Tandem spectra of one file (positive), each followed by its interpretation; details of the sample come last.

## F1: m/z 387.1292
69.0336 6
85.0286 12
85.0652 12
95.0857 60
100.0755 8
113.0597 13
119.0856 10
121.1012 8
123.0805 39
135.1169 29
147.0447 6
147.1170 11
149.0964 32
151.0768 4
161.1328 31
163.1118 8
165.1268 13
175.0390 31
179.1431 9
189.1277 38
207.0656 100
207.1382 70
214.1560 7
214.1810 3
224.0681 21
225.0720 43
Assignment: [M+H]+ of C17H22O10; a weak lead is Sinapoylhexoside, COc1cc(C=CC(=O)OC2OC(CO)C(O)C(O)C2O)cc(OC)c1O or something close to it. The spectrum may be mixed. Retention time: 3.2 min. Energy setting: 30.
Assigned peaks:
- 224.0681 C11H12O5+•
- 207.1382 C13H19O2+
- 207.0656 C11H11O4+
- 189.1277 C13H17O+
- 179.1431 C12H19O+
- 175.0390 C10H7O3+
- 165.1268 C11H17O+
- 163.1118 C11H15O+
- 161.1328 C12H17+
- 149.0964 C10H13O+
- 147.1170 C11H15+
- 147.0447 C9H7O2+
- 135.1169 C10H15+
- 123.0805 C8H11O+
- 121.1012 C9H13+
- 119.0856 C9H11+
- 113.0597 C6H9O2+
- 95.0857 C7H11+
- 85.0652 C5H9O+
- 85.0286 C4H5O2+
- 69.0336 C4H5O+

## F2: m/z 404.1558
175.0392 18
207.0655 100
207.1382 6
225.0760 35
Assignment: [M+NH4]+ of C17H22O10; a weak lead is Sinapic acid O-glucoside, COc1cc(C=CC(=O)O)cc(OC)c1OC1OC(CO)C(O)C(O)C1O or something close to it. Likely class: Organooxygen compounds. Retention time: 3.2 min. Energy setting: 30.
Assigned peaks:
- 225.0760 C11H13O5+
- 207.1382 C13H19O2+
- 207.0655 C11H11O4+
- 175.0392 C10H7O3+
Structure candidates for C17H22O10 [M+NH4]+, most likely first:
- Sinapic acid O-glucoside, COc1cc(C=CC(=O)O)cc(OC)c1OC1OC(CO)C(O)C(O)C1O (38%)
- Sinapoylhexoside, COc1cc(C=CC(=O)OC2OC(CO)C(O)C(O)C2O)cc(OC)c1O (38%)
- not listed (24%)

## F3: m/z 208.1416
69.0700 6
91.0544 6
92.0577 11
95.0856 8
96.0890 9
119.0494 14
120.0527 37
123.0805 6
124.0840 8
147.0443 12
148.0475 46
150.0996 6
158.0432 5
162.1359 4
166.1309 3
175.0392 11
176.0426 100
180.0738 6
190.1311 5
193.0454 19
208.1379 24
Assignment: The ion is C13H19O2+. What was isolated is the M+1 isotope of that ion. The spectrum may be mixed. Retention time: 3.2 min. Energy setting: 30.

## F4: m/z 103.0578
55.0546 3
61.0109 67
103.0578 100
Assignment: C5H11S+; most likely C5H10S as [M+H]+. No structure assigned. Retention time: 3.2 min. Energy setting: 30.
Assigned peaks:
- 103.0578 C5H11S+ precursor
- 61.0109 C2H5S+
- 55.0546 C4H7+
Structure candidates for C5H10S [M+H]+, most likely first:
- Prenylthiol, CC(C)=CCS (28%)
- CC#SCCC (4%)
- pent-2-ene-3-thiol, CC=C(S)CC (3%)
- not listed (65%)

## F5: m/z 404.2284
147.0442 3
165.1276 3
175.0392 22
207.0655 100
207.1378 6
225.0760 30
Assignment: C19H34NO8+; most likely C19H30O8 as [M+NH4]+. No structure assigned. This scan alone may not settle the call. The spectrum may be mixed. Retention time: 3.2 min. Energy setting: 30.
Assigned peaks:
- 207.1378 C13H19O2+
- 207.0655 C11H11O4+
- 175.0392 C10H7O3+

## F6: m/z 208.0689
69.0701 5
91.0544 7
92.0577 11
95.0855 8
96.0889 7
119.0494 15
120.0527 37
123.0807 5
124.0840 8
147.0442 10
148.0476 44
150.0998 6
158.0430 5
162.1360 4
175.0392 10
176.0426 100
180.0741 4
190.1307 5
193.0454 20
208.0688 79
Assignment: The ion is C11H11O4+. What was isolated is the M+1 isotope of that ion. Retention time: 3.2 min. Energy setting: 30.

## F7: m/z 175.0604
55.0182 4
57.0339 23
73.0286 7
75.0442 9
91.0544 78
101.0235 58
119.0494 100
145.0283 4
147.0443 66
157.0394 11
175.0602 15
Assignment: The ion is C7H11O5+. Retention time: 3.2 min. Energy setting: 30.

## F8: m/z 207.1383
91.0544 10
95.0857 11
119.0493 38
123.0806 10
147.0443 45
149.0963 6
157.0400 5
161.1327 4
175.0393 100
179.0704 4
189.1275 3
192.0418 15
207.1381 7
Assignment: Ion formula probably C13H19O2+. Possibly formed in the source. Much of the strong signal is not assigned to this ion. The spectrum may be mixed. Retention time: 3.2 min. Energy setting: 30.

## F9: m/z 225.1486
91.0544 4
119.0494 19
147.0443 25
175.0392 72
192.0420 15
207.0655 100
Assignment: The ion is C13H21O3+. This scan alone may not settle the call. Much of the strong signal is not assigned to this ion. The spectrum may be mixed. Retention time: 3.2 min. Energy setting: 30.

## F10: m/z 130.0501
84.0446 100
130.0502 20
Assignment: C5H8NO3+; most likely C5H7NO3 as [M+H]+. No structure assigned. Retention time: 3.2 min. Energy setting: 30.
Assigned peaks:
- 130.0502 C5H8NO3+ precursor
- 84.0446 C4H6NO+
Structure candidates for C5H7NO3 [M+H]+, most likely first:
- Pyroglutamic acid, O=C1CCC(C(=O)O)N1 (36%)
- (3-methyl-4-oxoazetidin-2-yl) formate, CC1C(=O)NC1OC=O (5%)
- not listed (59%)

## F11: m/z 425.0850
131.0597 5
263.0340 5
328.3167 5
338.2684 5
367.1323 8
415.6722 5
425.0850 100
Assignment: The ion is C17H22KO10+. Another ion of the same compound would help confirm this. Retention time: 3.3 min. Energy setting: 30.

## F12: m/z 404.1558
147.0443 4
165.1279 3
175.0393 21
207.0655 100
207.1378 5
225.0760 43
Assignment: [M+NH4]+ of C17H22O10; a weak lead is Sinapic acid O-glucoside, COc1cc(C=CC(=O)O)cc(OC)c1OC1OC(CO)C(O)C(O)C1O or something close to it. Likely class: Organooxygen compounds. Retention time: 3.3 min. Energy setting: 30.
Assigned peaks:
- 225.0760 C11H13O5+
- 207.1378 C13H19O2+
- 207.0655 C11H11O4+
- 175.0393 C10H7O3+
Structure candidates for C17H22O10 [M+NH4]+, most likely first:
- Sinapic acid O-glucoside, COc1cc(C=CC(=O)O)cc(OC)c1OC1OC(CO)C(O)C(O)C1O (38%)
- Sinapoylhexoside, COc1cc(C=CC(=O)OC2OC(CO)C(O)C(O)C2O)cc(OC)c1O (38%)
- not listed (24%)

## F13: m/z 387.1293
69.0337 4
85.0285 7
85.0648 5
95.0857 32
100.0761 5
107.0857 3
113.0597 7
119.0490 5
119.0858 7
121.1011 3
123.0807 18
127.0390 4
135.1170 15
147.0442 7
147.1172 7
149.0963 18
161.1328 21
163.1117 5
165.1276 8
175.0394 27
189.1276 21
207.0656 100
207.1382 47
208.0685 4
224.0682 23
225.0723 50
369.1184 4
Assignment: [M+H]+ of C17H22O10; a weak lead is Sinapoylhexoside, COc1cc(C=CC(=O)OC2OC(CO)C(O)C(O)C2O)cc(OC)c1O or something close to it. Retention time: 3.3 min. Energy setting: 30.
Assigned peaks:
- 224.0682 C11H12O5+•
- 207.1382 C13H19O2+
- 207.0656 C11H11O4+
- 189.1276 C13H17O+
- 175.0394 C10H7O3+
- 165.1276 C11H17O+
- 163.1117 C11H15O+
- 161.1328 C12H17+
- 149.0963 C10H13O+
- 147.1172 C11H15+
- 147.0442 C9H7O2+
- 135.1170 C10H15+
- 123.0807 C8H11O+
- 119.0858 C9H11+
- 119.0490 C8H7O+
- 113.0597 C6H9O2+
- 95.0857 C7H11+
- 85.0648 C5H9O+
- 85.0285 C4H5O2+
Structure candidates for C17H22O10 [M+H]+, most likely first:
- Sinapoylhexoside, COc1cc(C=CC(=O)OC2OC(CO)C(O)C(O)C2O)cc(OC)c1O (24%)
- Sinapic acid O-glucoside, COc1cc(C=CC(=O)O)cc(OC)c1OC1OC(CO)C(O)C(O)C1O (5%)
- not listed (71%)

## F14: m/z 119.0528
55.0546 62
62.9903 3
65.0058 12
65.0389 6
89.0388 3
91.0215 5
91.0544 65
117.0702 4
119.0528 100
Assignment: C5H11OS+; most likely C5H10OS as [M+H]+. No structure assigned. Retention time: 3.3 min. Energy setting: 30.
Assigned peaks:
- 119.0528 C5H11OS+ precursor
- 91.0215 C3H7OS+
- 65.0389 C5H5+
- 65.0058 CH5OS+
- 62.9903 CH3OS+
- 55.0546 C4H7+

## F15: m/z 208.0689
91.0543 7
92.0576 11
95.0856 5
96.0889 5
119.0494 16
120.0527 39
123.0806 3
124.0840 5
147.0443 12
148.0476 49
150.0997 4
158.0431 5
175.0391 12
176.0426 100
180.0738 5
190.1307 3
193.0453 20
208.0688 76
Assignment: The ion is C11H11O4+. What was isolated is the M+1 isotope of that ion. Retention time: 3.3 min. Energy setting: 30.

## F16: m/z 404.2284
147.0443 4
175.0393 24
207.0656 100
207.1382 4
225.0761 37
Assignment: C19H34NO8+; most likely C19H30O8 as [M+NH4]+. No structure assigned. This scan alone may not settle the call. The spectrum may be mixed. Retention time: 3.3 min. Energy setting: 30.
Assigned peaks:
- 207.1382 C13H19O2+
- 207.0656 C11H11O4+
- 175.0393 C10H7O3+

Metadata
Organism or sample type: Arabidopsis thaliana
MS platform: Thermo Q Exactive HF hybrid Orbitrap
Sample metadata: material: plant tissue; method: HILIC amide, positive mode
Study: Arabidopsis Nit1 knockout metabolomics
Repository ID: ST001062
